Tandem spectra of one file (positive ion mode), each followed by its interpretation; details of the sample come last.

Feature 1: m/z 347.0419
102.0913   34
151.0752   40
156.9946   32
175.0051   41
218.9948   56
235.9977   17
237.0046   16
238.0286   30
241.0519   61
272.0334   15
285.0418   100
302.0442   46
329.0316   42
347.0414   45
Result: Precursor loses H2O to 329.0316. Low-mass fragments fit 102.0913 C5H12NO+. Retention 0.7 min.

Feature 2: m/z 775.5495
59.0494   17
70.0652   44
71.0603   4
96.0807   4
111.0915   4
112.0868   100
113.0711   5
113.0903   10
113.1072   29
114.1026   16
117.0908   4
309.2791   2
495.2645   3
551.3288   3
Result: Low-mass fragments fit 114.1026 C5H12N3+, 113.1072 C6H13N2+, 113.0711 C5H9N2O+, 112.0868 C5H10N3+, 70.0652 C4H8N+, 59.0494 C3H7O+. Possible markers: 70.0652 (proline immonium). Retention 11.2 min.

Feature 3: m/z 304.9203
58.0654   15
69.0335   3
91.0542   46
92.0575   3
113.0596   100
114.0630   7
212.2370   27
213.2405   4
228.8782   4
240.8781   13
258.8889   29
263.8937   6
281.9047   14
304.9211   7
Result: Low-mass fragments fit 91.0542 C7H7+, 58.0654 C3H8N+. Possible markers: 91.0542 (benzyl or tropylium). Retention 12.1 min.

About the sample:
Acquired on: Q Exactive
Sample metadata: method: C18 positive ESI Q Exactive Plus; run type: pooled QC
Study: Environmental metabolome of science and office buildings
Keywords: built environment
